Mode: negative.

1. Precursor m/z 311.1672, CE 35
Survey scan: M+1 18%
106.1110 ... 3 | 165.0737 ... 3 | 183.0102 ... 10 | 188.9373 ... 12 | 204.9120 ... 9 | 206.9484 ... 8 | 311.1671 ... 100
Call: Ion C17H27O3S-, likely [M-H]- of C17H28O3S; structure open. tR 3.8 min.

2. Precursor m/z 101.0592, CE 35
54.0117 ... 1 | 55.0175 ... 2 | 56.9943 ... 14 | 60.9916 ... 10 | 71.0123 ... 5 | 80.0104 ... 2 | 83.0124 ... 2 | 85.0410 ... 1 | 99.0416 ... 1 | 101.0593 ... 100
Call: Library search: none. No confident formula. Small ions: 85.0410 C3H5N2O-. The spectrum may be mixed. tR 4.3 min.

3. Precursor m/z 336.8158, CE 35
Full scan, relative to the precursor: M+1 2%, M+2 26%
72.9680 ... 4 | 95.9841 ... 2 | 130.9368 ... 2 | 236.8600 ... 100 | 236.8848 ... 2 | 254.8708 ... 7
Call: Reads as inorganic or metal-containing ion. Confidence 0.80. tR 6.6 min.

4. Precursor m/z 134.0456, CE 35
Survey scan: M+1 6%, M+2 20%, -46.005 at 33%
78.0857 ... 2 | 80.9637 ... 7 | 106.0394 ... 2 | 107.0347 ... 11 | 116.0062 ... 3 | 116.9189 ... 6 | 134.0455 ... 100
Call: Ion formula probably C4H8NO4-. tR 11.1 min.

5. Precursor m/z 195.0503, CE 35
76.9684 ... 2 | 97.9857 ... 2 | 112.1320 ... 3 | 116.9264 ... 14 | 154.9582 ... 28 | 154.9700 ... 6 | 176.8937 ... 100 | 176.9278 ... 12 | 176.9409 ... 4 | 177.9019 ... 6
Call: Reads as inorganic or metal-containing ion. Confidence 0.80. The spectrum may be mixed. tR 20.1 min.

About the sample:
Source: Mus musculus
Acquired on: Thermo Q Exactive Orbitrap
Preparation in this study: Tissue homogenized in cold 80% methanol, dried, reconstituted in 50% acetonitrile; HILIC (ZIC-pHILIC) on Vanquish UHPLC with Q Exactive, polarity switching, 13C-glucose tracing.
Genotype: wild type
Material: placenta
Method: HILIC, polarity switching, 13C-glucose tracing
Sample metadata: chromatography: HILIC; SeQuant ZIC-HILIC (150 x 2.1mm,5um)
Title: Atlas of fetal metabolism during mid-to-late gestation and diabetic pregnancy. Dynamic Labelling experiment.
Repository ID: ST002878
